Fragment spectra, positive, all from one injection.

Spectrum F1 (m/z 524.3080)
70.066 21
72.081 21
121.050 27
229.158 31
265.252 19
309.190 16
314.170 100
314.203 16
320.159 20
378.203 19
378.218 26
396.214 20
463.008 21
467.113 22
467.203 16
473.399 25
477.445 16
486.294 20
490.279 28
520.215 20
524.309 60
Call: No formula scored well. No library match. Elutes at 3.7 min.

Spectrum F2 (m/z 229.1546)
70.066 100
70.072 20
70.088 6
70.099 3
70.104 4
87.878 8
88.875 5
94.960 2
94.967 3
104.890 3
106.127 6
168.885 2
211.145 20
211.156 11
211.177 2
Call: Likely formula C11H20N2O3 ([M+H]+, ion C11H21N2O3+). Confidence 0.75. Elutes at 2.4 min.
Peak formulas, by exact mass: 70.066 = C4H8N+; 211.145 = C11H19N2O2+ (loss of H2O)

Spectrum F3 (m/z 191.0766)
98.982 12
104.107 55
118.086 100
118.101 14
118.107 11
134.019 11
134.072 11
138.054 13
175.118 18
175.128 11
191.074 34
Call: No formula scored well. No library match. Elutes at 0.6 min.

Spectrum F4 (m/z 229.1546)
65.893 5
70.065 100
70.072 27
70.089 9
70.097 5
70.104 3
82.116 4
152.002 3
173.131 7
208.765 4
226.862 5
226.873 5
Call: Ion formula probably C11H21N2O3+. Confidence 0.70. Elutes at 4.1 min.
Peak formulas, by exact mass: 70.065 = C4H8N+

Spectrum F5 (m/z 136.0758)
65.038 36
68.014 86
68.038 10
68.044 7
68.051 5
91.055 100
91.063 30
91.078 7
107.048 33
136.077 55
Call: Composition C8H10NO+; not identified further. May be an in-source fragment. Confidence 1.00. Elutes at 3.3 min.
Peak formulas, by exact mass: 65.038 = C5H5+ (loss of C3H5NO); 68.014 = C3H2NO+ (loss of C5H8); 107.048 = C7H7O+ (loss of CH3N); 136.077 = C8H10NO+ precursor

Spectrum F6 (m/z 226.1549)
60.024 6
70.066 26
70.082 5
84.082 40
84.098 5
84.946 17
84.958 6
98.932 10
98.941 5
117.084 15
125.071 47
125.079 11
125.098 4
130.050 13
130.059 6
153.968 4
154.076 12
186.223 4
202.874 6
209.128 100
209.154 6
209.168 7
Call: Ion formula probably C11H20N3O2+. A better scan would help confirm this. Confidence 0.76. Elutes at 0.9 min.
Peak formulas, by exact mass: 70.066 = C4H8N+; 125.071 = C6H9N2O+; 209.128 = C11H17N2O2+ (loss of NH3)

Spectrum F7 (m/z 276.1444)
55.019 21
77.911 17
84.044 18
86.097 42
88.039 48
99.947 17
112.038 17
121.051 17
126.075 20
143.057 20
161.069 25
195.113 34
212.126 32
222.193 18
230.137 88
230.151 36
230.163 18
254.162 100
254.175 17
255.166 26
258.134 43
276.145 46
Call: Composition C12H22NO6+; not identified further. A better scan would help confirm this. Elutes at 1.0 min.

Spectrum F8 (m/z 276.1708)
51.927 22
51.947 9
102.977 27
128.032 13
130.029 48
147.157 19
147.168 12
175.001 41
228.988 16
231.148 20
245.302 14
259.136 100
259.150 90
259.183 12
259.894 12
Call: Ion formula probably C15H22N3O2+. A better scan would help confirm this. Much of the strong signal is not assigned to this ion. Elutes at 2.0 min.

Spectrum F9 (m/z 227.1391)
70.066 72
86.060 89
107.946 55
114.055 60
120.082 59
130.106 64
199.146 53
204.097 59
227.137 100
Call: Likely formula C11H18N2O3 ([M+H]+, ion C11H19N2O3+). Elutes at 3.7 min.

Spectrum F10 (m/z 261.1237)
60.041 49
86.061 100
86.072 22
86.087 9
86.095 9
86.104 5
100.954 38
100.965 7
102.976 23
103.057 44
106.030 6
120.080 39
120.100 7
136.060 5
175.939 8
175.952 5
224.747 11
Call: Likely formula C14H16N2O3 ([M+H]+, ion C14H17N2O3+). Much of the strong signal is not assigned to this ion. Elutes at 4.2 min.

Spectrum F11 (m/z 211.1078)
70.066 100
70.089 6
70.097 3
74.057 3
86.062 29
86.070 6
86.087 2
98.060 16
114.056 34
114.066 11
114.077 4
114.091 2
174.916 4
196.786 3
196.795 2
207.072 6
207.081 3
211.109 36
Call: Ion formula probably C10H15N2O3+. This spectrum alone may not be enough to confirm it. Elutes at 1.2 min.

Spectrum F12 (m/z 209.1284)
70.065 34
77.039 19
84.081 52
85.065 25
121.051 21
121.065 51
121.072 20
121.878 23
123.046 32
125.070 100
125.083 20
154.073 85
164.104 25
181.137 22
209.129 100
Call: Ion formula probably C11H17N2O2+. Confidence 0.72. Elutes at 0.9 min.
Peak formulas, by exact mass: 70.065 = C4H8N+; 77.039 = C6H5+; 84.081 = C5H10N+; 85.065 = C5H9O+; 121.051 = C7H7NO+•; 121.065 = C8H9O+ (loss of C3H8N2O); 125.070 = C6H9N2O+ (loss of C5H8O); 154.073 = C7H10N2O2+•; 209.129 = C11H17N2O2+ precursor

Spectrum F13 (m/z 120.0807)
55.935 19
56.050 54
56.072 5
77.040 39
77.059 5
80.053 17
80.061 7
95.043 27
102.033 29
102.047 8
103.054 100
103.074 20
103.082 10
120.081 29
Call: Composition C8H10N+; not identified further. Elutes at 3.1 min.

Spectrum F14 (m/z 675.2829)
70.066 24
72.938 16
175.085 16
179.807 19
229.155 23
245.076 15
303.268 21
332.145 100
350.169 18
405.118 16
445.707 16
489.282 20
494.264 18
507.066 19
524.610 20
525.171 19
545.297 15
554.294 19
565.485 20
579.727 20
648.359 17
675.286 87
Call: No formula scored well. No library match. Elutes at 2.9 min.

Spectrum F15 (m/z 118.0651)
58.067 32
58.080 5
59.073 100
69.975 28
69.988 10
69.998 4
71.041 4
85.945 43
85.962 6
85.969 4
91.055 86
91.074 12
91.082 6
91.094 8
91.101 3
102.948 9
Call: Composition C8H8N+; not identified further. Much of the strong signal is not assigned to this ion. Elutes at 2.8 min.

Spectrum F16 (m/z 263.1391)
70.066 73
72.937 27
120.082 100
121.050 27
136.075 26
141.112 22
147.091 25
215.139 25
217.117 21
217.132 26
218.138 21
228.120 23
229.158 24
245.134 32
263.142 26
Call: Likely formula C14H18N2O3 ([M+H]+, ion C14H19N2O3+). Elutes at 4.3 min.

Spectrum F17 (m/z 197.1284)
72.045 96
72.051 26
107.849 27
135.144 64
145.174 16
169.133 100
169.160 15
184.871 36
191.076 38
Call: Neutral losses: CO to 169.133. No formula scored well. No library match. Elutes at 3.4 min.

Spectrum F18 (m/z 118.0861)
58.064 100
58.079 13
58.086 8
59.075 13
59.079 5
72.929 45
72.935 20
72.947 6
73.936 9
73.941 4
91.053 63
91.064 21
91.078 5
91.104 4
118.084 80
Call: Neutral losses: C2H4O2 to 58.064. No formula scored well. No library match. Elutes at 3.0 min.

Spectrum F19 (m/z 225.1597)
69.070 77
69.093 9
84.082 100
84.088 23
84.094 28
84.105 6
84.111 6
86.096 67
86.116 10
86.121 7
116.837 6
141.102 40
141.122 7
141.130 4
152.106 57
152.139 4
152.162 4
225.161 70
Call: Composition C12H21N2O2+; not identified further. Confidence 0.94. Elutes at 1.8 min.
Peak formulas, by exact mass: 69.070 = C5H9+; 86.096 = C5H12N+; 141.102 = C7H13N2O+ (loss of C5H8O); 152.106 = C9H14NO+ (loss of C3H7NO); 225.161 = C12H21N2O2+ precursor

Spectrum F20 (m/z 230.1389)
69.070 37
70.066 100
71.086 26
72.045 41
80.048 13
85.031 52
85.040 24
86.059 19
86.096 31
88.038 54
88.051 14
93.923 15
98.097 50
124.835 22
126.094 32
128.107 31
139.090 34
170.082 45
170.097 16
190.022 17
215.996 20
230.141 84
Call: Likely formula C11H19NO4 ([M+H]+, ion C11H20NO4+). Confidence 0.81. Elutes at 1.0 min.
Peak formulas, by exact mass: 69.070 = C5H9+; 70.066 = C4H8N+; 71.086 = C5H11+; 72.045 = C3H6NO+; 80.048 = C5H6N+; 86.059 = C4H8NO+; 86.096 = C5H12N+; 88.038 = C3H6NO2+; 98.097 = C6H12N+; 128.107 = C7H14NO+; 170.082 = C8H12NO3+ (loss of C3H8O); 230.141 = C11H20NO4+ precursor

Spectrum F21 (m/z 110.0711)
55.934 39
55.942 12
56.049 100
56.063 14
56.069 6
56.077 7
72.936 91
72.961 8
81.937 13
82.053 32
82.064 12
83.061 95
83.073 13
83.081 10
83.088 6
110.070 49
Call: Likely formula C5H7N3 ([M+H]+, ion C5H8N3+). Confidence 0.79. Elutes at 1.3 min.
Peak formulas, by exact mass: 56.049 = C3H6N+ (loss of C2H2N2); 83.061 = C4H7N2+ (loss of HCN)

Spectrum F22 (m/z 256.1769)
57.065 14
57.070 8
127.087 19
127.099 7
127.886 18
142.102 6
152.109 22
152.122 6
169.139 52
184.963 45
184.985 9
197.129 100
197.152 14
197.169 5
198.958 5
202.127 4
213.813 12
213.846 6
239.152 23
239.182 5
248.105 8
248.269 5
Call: No formula scored well. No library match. Elutes at 1.2 min.

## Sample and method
Source: Bacillus subtilis
MS platform: 6545 Q-TOF LC/MS
Preparation in this study: Culture extracts analysed by LC-MS/MS on an Agilent 6545 Q-TOF.
Strain: NCIB 3610
Project: Bacillus subtilis 3610 TTC induction preliminary results v1
Keywords: Bacillus, Tetrazolium salt, Antagonism, Antimicrobial induction
